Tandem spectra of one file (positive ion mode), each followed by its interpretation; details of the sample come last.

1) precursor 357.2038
strong (>30%): 357.2041 [precursor]
medium (5-30%): 73.0288 [C3H5O2+] 81.0699 [C6H9+] 89.0600 95.0856 [C7H11+] 121.1015 [C9H13+] 135.1169 [C10H15+] 147.1172 [C11H15+] 161.1320 [C12H17+ (C8H13NaO4 lost)] 215.1795 [C16H23+ (C4H7NaO4 lost)]
C20H30NaO4+; most likely C20H30O4 as [M+Na]+. No structure assigned. Eluted at 3.9 min.

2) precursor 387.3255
strong (>30%): 89.0597 133.0861
medium (5-30%): 81.0700 [C6H9+] 95.0855 [C7H11+] 107.0857 [C8H11+] 109.1014 [C8H13+] 135.1170 [C10H15+] 177.1125 351.3063 371.2278
Tentative composition C26H43O2+. Eluted at 3.9 min.

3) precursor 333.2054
strong (>30%): 57.0703 [C4H9+] 121.1011 [C9H13+] 218.0811 245.1535 [C16H21O2+ (C4H8O2 lost)] 287.2006 [C19H27O2+ (CH2O2 lost)] 305.2104 [C19H29O3+ (CO lost)]
medium (5-30%): 71.0859 [C5H11+] 95.0856 [C7H11+] 107.0855 [C8H11+] 199.1482 [C15H19+ (C5H10O4 lost)]
C20H29O4+; most likely C20H28O4 as [M+H]+. No structure assigned. Eluted at 4.0 min.
Chance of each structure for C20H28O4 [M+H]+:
  Gibberellin A12, C=C1CC23CC1CCC2C1(C)CCCC(C)(C(=O)O)C1C3C(=O)O 18%
  not listed 82%

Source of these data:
Source given for the study: environmental samples
Instrument: Q Exactive
Preparation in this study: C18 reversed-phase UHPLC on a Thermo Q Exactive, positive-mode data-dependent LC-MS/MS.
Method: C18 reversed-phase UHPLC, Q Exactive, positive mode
Title: EMP 500 Metabolomics
MassIVE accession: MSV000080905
